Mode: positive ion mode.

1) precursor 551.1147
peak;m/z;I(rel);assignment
1;551.1211;100;C26H24NaO12+ (precursor)
2;534.2206;2;
3;534.1078;5;
4;533.0958;8;
5;461.0577;1;
6;434.9655;2;
7;431.9984;2;
8;431.0807;15;C24H15O8+
9;421.0169;1;C19H10NaO10+
10;414.0918;6;
11;413.0767;12;
12;396.0748;3;
13;395.0751;11;
14;377.0691;1;
15;352.0609;2;
16;333.0388;2;
17;313.0744;2;
18;306.0599;2;
19;305.0636;3;
20;294.0487;1;
21;293.1516;2;
22;287.9089;1;
23;272.0461;2;
24;271.0599;4;
25;270.0441;4;
26;195.0250;3;
27;177.0195;3;C9H5O4+
28;144.0158;2;
29;143.0294;2;
30;132.8647;2;
31;120.0876;2;
32;113.0184;3;
Annotation?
[M+Na]+ of C26H24O12; best candidate, uncertain: O=C(OC1C(c2c(O)cc(O)c(C(=O)c3ccc(O)cc3)c2O)OC(CO)C(O)C1O)c1ccc(O)cc1. Eluted at 2.0 min.
Candidates for C26H24O12 [M+Na]+, with the chance of each: 54% O=C(OC1C(c2c(O)cc(O)c(C(=O)c3ccc(O)cc3)c2O)OC(CO)C(O)C1O)c1ccc(O)cc1; 4% O=C(OCC1OC(Oc2cc(O)cc(O)c2C(=O)c2ccc(O)cc2)C(O)C(O)C1O)c1ccc(O)cc1; 4% O=C(OCC1OC(c2c(O)cc(O)c(C(=O)c3ccc(O)cc3)c2O)C(O)C(O)C1O)c1ccc(O)cc1; 38% none of these

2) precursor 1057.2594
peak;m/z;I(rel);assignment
1;530.1292;3;
2;529.2722;2;
3;529.1393;24;
4;511.1363;2;
5;410.0976;3;
6;409.0956;15;
7;391.1043;2;
8;373.1076;3;
9;356.0870;4;
10;355.0779;3;
11;325.0720;4;
12;313.0668;5;
13;283.0821;31;C13H15O7+
14;272.0628;14;
15;271.0620;64;C15H11O5+
16;248.0710;2;
17;247.0582;4;
18;233.0556;3;
19;231.0328;4;
20;229.0491;3;
21;219.0331;3;
22;196.0324;3;
23;195.0298;20;C9H7O5+
24;189.0170;2;
25;178.0269;4;
26;177.0170;12;C9H5O4+
27;167.0362;3;
28;153.0196;2;
29;122.0314;5;
30;121.0282;100;C7H5O2+
Identity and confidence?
Likely O=C(OC1C(c2c(O)cc(O)c(C(=O)c3ccc(O)cc3)c2O)OC(CO)C(O)C1O)c1ccc(O)cc1 or a close isomer (C26H24O12, [2M+H]+). Another ion of the same compound would help confirm this. Eluted at 2.2 min.

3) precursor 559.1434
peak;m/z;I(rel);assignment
1;469.0949;2;
2;429.1216;2;
3;345.0146;3;
4;337.0713;2;
5;313.0970;4;
6;313.0668;3;
7;312.9600;3;
8;271.0620;28;C15H11O5+
9;247.0674;2;
10;187.1098;4;C13H15O+
11;178.0255;3;
12;177.0185;12;C9H5O4+
13;167.0088;3;
14;157.0650;3;
15;153.0178;3;
16;152.0446;4;
17;151.0402;100;C8H7O3+
18;141.0582;3;
19;122.0344;4;
20;121.0285;11;C7H5O2+
21;108.0224;3;
Annotation?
Ion formula probably C27H27O13+. Eluted at 2.2 min.

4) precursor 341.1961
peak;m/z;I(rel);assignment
1;259.1703;11;C17H23O2+ (loss of CH6O4)
2;223.1346;14;C13H19O3+
3;201.1131;44;C10H17O4+
4;193.1012;11;C15H13+
5;183.1049;38;
6;175.1127;12;C12H15O+
7;165.0925;23;C10H13O2+
8;161.0961;18;C11H13O+
9;153.0943;32;
10;149.0967;31;C10H13O+
11;147.1196;11;
12;147.0813;22;C10H11O+
13;145.1002;15;C11H13+
14;145.0674;13;
15;142.0795;12;
16;141.0538;9;C7H9O3+
17;137.0969;22;C9H13O+
18;135.0820;100;C9H11O+
19;133.1034;28;
20;131.0886;22;
21;125.0584;19;C7H9O2+
22;123.0839;18;
23;121.1005;14;C9H13+
24;119.0865;83;C9H11+
25;117.0683;12;C9H9+
26;107.0853;33;C8H11+
27;107.0483;9;C7H7O+
28;105.0705;32;C8H9+
29;105.0446;14;
30;97.0642;19;C6H9O+
31;95.0854;35;C7H11+
32;95.0470;15;
33;93.0706;12;C7H9+
34;91.0556;25;C7H7+
35;81.0688;9;C6H9+
36;79.0539;27;C6H7+
Annotation?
Ion formula probably C18H29O6+. Eluted at 2.3 min.

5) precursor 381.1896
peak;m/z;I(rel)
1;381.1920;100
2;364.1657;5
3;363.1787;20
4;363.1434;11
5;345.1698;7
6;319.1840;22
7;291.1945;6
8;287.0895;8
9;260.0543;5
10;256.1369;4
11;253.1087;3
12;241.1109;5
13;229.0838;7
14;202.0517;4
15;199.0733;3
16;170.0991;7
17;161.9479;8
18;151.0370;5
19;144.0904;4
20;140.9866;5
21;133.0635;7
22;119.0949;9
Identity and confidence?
Ion formula probably C20H29O7+. This scan alone may not settle the call. Eluted at 2.3 min.

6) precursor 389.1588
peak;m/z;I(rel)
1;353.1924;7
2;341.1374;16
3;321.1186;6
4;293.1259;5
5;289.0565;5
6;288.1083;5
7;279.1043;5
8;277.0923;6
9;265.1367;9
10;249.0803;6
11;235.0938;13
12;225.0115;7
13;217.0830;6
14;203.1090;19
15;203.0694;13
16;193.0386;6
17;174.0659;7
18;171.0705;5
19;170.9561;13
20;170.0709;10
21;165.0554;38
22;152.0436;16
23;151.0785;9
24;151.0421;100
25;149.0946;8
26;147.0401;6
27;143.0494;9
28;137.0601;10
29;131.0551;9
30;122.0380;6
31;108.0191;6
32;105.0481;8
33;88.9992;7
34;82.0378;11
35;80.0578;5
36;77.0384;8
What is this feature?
Ion formula probably C21H25O7+. Eluted at 2.6 min.

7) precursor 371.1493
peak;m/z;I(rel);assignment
1;371.1461;22;C21H23O6+ (precursor)
2;341.1380;11;C20H21O5+ (loss of CH2O)
3;292.9856;3;
4;287.1456;4;
5;286.1019;4;
6;276.0745;6;
7;243.0325;4;
8;219.0996;3;
9;216.0639;6;
10;205.0890;5;
11;203.0675;4;
12;199.1560;6;
13;195.1033;5;C11H15O3+
14;190.9617;3;
15;165.0523;6;
16;159.0400;4;
17;158.0252;4;
18;152.9921;3;
19;152.0764;4;
20;152.0362;4;
21;151.0764;100;C9H11O2+
22;151.0410;21;
23;151.0094;5;
24;143.0862;3;
25;143.0479;27;C10H7O+
26;137.0609;63;C8H9O2+
27;121.0412;4;
28;119.0630;4;
29;117.0685;5;C9H9+
30;109.1029;5;C8H13+
31;108.0220;6;
32;107.0498;7;C7H7O+
33;95.0558;4;
Best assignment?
C21H23O6+; most likely C21H22O6 as [M+H]+. No structure assigned. This scan alone may not settle the call. Eluted at 2.6 min.

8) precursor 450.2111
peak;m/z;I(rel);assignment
1;450.2136;11;C23H32NO8+ (precursor)
2;433.2119;6;
3;432.2104;23;
4;432.1513;6;
5;389.1523;10;
6;334.1501;7;C14H24NO8+
7;329.1674;7;
8;297.0823;9;
9;287.1505;9;
10;286.1458;60;C17H20NO3+
11;282.1200;5;C10H20NO8+
12;282.0678;5;
13;271.1460;23;C21H19+
14;270.1516;10;C17H20NO2+
15;269.1381;13;C14H21O5+
16;268.1371;23;C10H22NO7+
17;247.1880;6;C13H27O4+
18;244.0954;6;C14H14NO3+
19;243.0163;6;
20;240.0861;8;C11H14NO5+
21;239.0922;6;C12H15O5+
22;238.1721;8;
23;238.1137;9;
24;219.0848;17;
25;218.0819;100;C12H12NO3+
26;202.0804;11;
27;202.0494;10;C11H8NO3+
28;200.0682;5;
29;188.0688;22;C11H10NO2+
30;173.0962;6;C12H13O+
31;168.0258;8;
32;156.0425;8;
33;150.0424;9;
34;145.1010;12;C11H13+
35;111.0808;12;C7H11O+
36;111.0399;6;
Identity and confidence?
Ion formula probably C23H32NO8+. Eluted at 2.7 min.

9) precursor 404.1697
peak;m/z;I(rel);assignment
1;259.1168;8;
2;258.1133;47;C15H16NO3+
3;241.1051;15;
4;240.1021;100;C15H14NO2+
5;228.1026;25;C14H14NO2+
6;198.0915;6;C13H12NO+
7;186.0565;6;C11H8NO2+
8;174.0556;4;
9;150.0540;4;
10;133.0415;3;
11;132.0438;54;C8H6NO+
12;121.0648;11;C8H9O+
13;120.0441;48;C7H6NO+
14;105.0347;3;
15;85.0271;3;
Best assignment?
C21H26NO7+; most likely C21H25NO7 as [M+H]+. No structure assigned. Eluted at 2.8 min.

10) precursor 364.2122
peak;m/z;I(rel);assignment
1;329.1687;4;
2;269.1784;5;
3;254.1079;5;
4;237.0317;6;
5;232.1008;5;
6;204.0682;18;
7;203.0704;100;C12H11O3+
8;202.0901;39;
9;186.0604;8;
10;185.0573;19;
11;184.9771;8;
12;184.0749;26;C12H10NO+
13;183.0228;4;
14;174.0923;11;C11H12NO+
15;174.0504;4;
16;158.9708;5;
17;158.0970;8;C11H12N+
18;157.0626;17;
19;156.0804;55;C11H10N+
20;155.0603;7;
21;146.0963;7;C10H12N+
22;144.0797;6;
23;143.0748;12;
24;141.0711;43;C11H9+
25;130.0729;8;
26;129.0746;36;
27;128.0567;8;
28;117.0697;70;C9H9+
29;116.0500;5;C8H6N+
30;115.0541;6;C9H7+
31;113.0223;5;C5H5O3+
32;105.0536;6;C4H9O3+
33;98.0985;6;
34;91.0539;11;C7H7+
35;81.0685;5;C6H9+
36;79.0221;34;
Identity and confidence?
Ion formula probably C20H30NO5+. Eluted at 2.8 min.
Candidates, with the chance of each: 38% Fusarilin A, CCCCCCCC(=O)OC1C(N)(C(=O)O)CCC1(O)c1ccccc1 as [M+H]+; 7% C=CCOC(=O)C1=CC(c2ccccc2)C(CCCO)C(OCC)O1 as [M+NH4]+; 6% 2-benzyl-5-(3,3-dimethylbutylamino)-4-oxoheptanedioic acid, CC(C)(C)CCNC(CC(=O)O)C(=O)CC(Cc1ccccc1)C(=O)O as [M+H]+; 49% none of these

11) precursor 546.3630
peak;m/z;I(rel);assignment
1;546.3596;100;C28H52NO9+ (precursor)
2;529.3549;20;
3;528.3564;49;C28H50NO8+ (loss of H2O)
4;511.3442;4;
5;510.3326;29;
6;460.2002;4;
7;378.2882;5;C19H40NO6+
8;370.3204;3;
9;354.3527;3;
10;353.3229;7;C26H41+
11;352.3251;29;C22H42NO2+
12;337.3366;3;
13;335.3223;4;
14;334.3112;20;C22H40NO+
15;298.2731;3;C18H36NO2+
16;292.2672;3;
17;254.2113;3;C15H28NO2+
18;228.0703;3;C6H14NO8+
19;201.1653;7;C15H21+
20;194.1939;4;
21;161.9837;4;
22;159.0674;4;
23;149.1315;4;C11H17+
24;149.0968;3;C10H13O+
25;135.1137;3;
26;133.1001;3;C10H13+
27;127.1171;3;
28;117.0691;3;C9H9+
29;113.0199;7;
30;109.1038;9;
31;96.0796;5;C6H10N+
32;95.0845;10;C7H11+
33;93.0703;4;C7H9+
34;85.1035;6;
35;84.0797;8;C5H10N+
36;79.0540;6;C6H7+
Identity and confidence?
C28H52NO9+; most likely C28H51NO9 as [M+H]+. No structure assigned. This scan alone may not settle the call. Eluted at 3.0 min.
Candidates, with the chance of each: 15% CCCCC(C)C(=O)C(CC(C)CCCCCCC(O)CC(O)C(C)N)OC(=O)CC(CC(=O)O)C(=O)O as [M+H]+ (in silico); 5% CCCCC(C)C(O)C(CC(C)CC(O)CCCCC(O)CC(O)C(C)N)OC(=O)CC(CC(=O)O)C(=O)O as [M+H-H2O]+; 4% CCCCC(C)C(OC(=O)CC(CC(=O)O)C(=O)O)C(O)CC(C)CC(O)CCCCC(O)CC(O)C(C)N as [M+H-H2O]+; 76% none of these

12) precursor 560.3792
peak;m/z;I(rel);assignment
1;560.3822;100;C29H54NO9+ (precursor)
2;543.3717;16;
3;542.3721;52;C29H52NO8+ (loss of H2O)
4;525.3662;8;
5;524.3632;21;C29H50NO7+ (loss of 2 H2O)
6;456.1936;1;
7;403.1985;2;
8;400.1562;1;
9;388.3476;3;
10;370.3343;8;C22H44NO3+
11;353.3252;4;
12;352.3227;15;C22H42NO2+
13;335.2928;4;C22H39O2+
14;334.3163;10;
15;317.2926;2;
16;236.2013;2;C15H26NO+
17;223.2261;2;
18;222.2180;2;
19;194.1884;4;C13H24N+
20;179.9953;2;
21;173.0445;3;C7H9O5+
22;162.0493;2;
23;159.0283;16;C6H7O5+
24;141.0201;7;
25;113.0974;2;C7H13O+
26;113.0233;15;C5H5O3+
27;110.1019;3;
28;109.1011;3;C8H13+
29;107.0796;2;
30;99.0048;2;
31;95.0873;6;C7H11+
32;95.0155;1;
33;93.0686;2;C7H9+
34;85.1026;10;C6H13+
35;83.0877;1;
36;81.0718;3;C6H9+
What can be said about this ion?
Ion formula probably C29H54NO9+. Eluted at 3.2 min.

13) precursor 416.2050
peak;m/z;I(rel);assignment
1;349.1455;13;C22H21O4+ (loss of CH9NO2)
2;323.1676;11;C21H23O3+ (loss of C2H7NO3)
3;318.1508;15;C21H20NO2+ (loss of C2H10O4)
4;303.1370;10;C21H19O2+
5;291.1344;11;
6;281.1159;12;C18H17O3+
7;279.1363;10;C19H19O2+
8;273.1485;20;C17H21O3+
9;241.1232;37;C16H17O2+
10;239.1117;10;
11;226.0939;14;
12;225.1222;12;
13;221.0984;11;C16H13O+
14;214.1315;10;
15;213.1298;55;C15H17O+
16;211.1169;14;C8H19O6+
17;210.1019;13;
18;206.0932;10;
19;198.1031;11;
20;195.1179;10;C15H15+
21;185.1319;13;C14H17+
22;185.0981;31;C13H13O+
23;184.0963;12;C9H14NO3+
24;173.0903;12;
25;172.0909;16;
26;171.0772;17;
27;170.1074;36;
28;162.0568;10;C9H8NO2+
29;159.0802;14;C11H11O+
30;157.1012;100;C12H13+
31;155.0899;14;
32;144.0885;12;
33;143.0869;32;C11H11+
34;142.0765;10;
35;124.0383;10;C6H6NO2+
36;117.0697;13;C9H9+
What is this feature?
Ion formula probably C23H30NO6+. This scan alone may not settle the call. Eluted at 3.3 min.
Candidates for C23H29NO6 [M+H]+, with the chance of each: 15% CC=C(C=C(C)C=C(C)C=CC=C(C)C(=O)C1C(=O)NC2(O)CCOC12)C(=O)OC; 85% none of these

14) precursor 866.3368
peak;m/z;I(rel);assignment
1;426.1628;20;
2;425.1598;100;C24H25O7+
3;409.1544;2;
4;408.1532;20;
5;407.1487;87;C24H23O6+
6;379.1550;3;
7;351.1226;11;C21H19O5+
8;323.1268;2;
9;295.1325;4;
10;205.0865;3;
11;187.0748;2;
12;177.0921;3;
13;135.0434;2;
What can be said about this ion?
Ion formula probably C48H52NO14+. Another ion of the same compound would help confirm this. Eluted at 3.6 min.

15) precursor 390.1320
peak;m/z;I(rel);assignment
1;333.0945;15;
2;332.0921;100;C20H14NO4+ (loss of C3H6O)
3;332.0383;4;
4;317.0713;8;
5;303.0901;3;
6;288.0638;3;
7;275.0954;5;
8;274.0832;14;
9;252.9561;2;
10;246.0920;3;
11;216.0827;3;
Identity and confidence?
C23H20NO5+; most likely C23H19NO5 as [M+H]+. No structure assigned. Eluted at 3.9 min.
Candidates for C23H19NO5 [M+H]+, with the chance of each: 38% 6-Acetonyldihydrosanguinarine, CC(=O)CC1c2c(ccc3c2OCO3)-c2ccc3cc4c(cc3c2N1C)OCO4; 23% CC(=O)CC1c2cc3c(cc2-c2ccc4cc5c(cc4c2N1C)OCO5)OCO3; 39% none of these

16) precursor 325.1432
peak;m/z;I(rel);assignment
1;325.1450;100;C20H21O4+ (precursor)
2;319.1972;9;
3;296.0800;18;
4;295.0994;58;C18H15O4+ (loss of C2H6)
5;293.1230;12;
6;283.0966;36;C17H15O4+ (loss of C3H6)
7;281.1276;9;
8;280.1013;12;
9;280.0778;14;
10;279.1049;26;C18H15O3+ (loss of C2H6O)
11;277.0884;47;C18H13O3+ (loss of C2H8O)
12;271.0992;26;C16H15O4+ (loss of C4H6)
13;254.0946;15;
14;251.1056;13;C17H15O2+ (loss of C3H6O2)
15;241.0558;12;
16;240.0737;12;
17;237.0955;16;
18;226.0979;9;
19;215.0395;21;
20;198.0687;13;
21;197.0985;10;
22;191.9157;9;
23;186.9292;15;
24;185.0965;18;C13H13O+
25;185.0590;20;C12H9O2+
26;171.9063;14;
27;171.1159;11;C13H15+
28;169.1022;10;C13H13+
29;165.0731;14;
30;157.1040;12;
31;137.0008;11;
32;131.0587;11;
33;125.9751;9;
34;99.0056;11;
35;95.0088;13;
36;91.0572;18;
Annotation?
Ion formula probably C20H21O4+. Eluted at 4.0 min.

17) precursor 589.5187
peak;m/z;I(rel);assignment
1;589.5201;100;C38H69O4+ (precursor)
2;558.4964;4;
3;557.4921;17;C37H65O3+ (loss of CH4O)
4;539.4861;4;C37H63O2+ (loss of CH6O2)
5;525.4656;3;C36H61O2+ (loss of C2H8O2)
6;447.4182;6;C30H55O2+
7;445.3702;2;C29H49O3+
8;433.4113;4;
9;335.2881;2;
10;321.2883;2;
11;307.2634;2;C20H35O2+
12;293.2505;2;C19H33O2+
13;271.2434;2;C20H31+
14;205.1671;2;
15;187.1492;2;C14H19+
16;177.1658;2;C13H21+
17;173.1320;4;C13H17+
18;163.1107;4;C11H15O+
19;149.1328;3;C11H17+
20;147.1172;2;C11H15+
21;145.1001;3;C11H13+
22;135.1151;4;C10H15+
23;133.0990;3;
24;131.0877;3;
25;123.1177;3;C9H15+
26;121.1011;6;C9H13+
27;119.0853;4;C9H11+
28;109.1005;3;C8H13+
29;107.0856;7;C8H11+
30;105.0699;4;C8H9+
31;97.1036;4;
32;95.0858;15;C7H11+
33;93.0703;7;C7H9+
34;91.0535;3;C7H7+
35;83.0860;6;C6H11+
36;81.0708;11;C6H9+
Annotation?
Ion formula probably C38H69O4+. Eluted at 4.5 min.

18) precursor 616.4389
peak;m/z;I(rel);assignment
1;582.4047;16;
2;581.4028;100;C33H57O8+ (loss of H2O + NH3)
3;563.4009;3;
4;508.3289;3;
5;507.3703;3;
6;349.2395;3;
7;338.2815;8;
8;337.2727;45;C21H37O3+
9;322.1352;3;
10;319.1722;15;
11;301.1606;6;C22H21O+
12;263.2368;14;C18H31O+
13;245.2211;4;
14;245.1380;25;C12H21O5+
15;228.1272;3;
16;227.1265;51;C12H19O4+
17;226.1614;2;
18;198.8330;2;
19;189.1090;13;
20;184.0869;2;
21;171.1005;6;C9H15O3+
22;153.0948;3;
23;135.0784;5;
24;126.0978;4;
25;125.0947;22;C8H13O+
26;123.1154;3;
27;123.0816;2;
28;117.0700;2;
29;109.0995;14;C8H13+
30;102.0681;3;
31;97.1014;16;C7H13+
32;95.0880;6;
33;83.0855;5;C6H11+
34;81.0700;3;
35;79.0543;3;
36;77.9324;3;
Which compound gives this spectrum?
Ion formula probably C33H62NO9+. This scan alone may not settle the call. Eluted at 4.5 min.

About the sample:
MS platform: Maxis II HD Bruker q-TOF
Run type: standard
Material: (5E)-2-heptyl-3,4,7-trihydroxy-2,3,4,7,8,9-hexahydrooxecin-10-one
Data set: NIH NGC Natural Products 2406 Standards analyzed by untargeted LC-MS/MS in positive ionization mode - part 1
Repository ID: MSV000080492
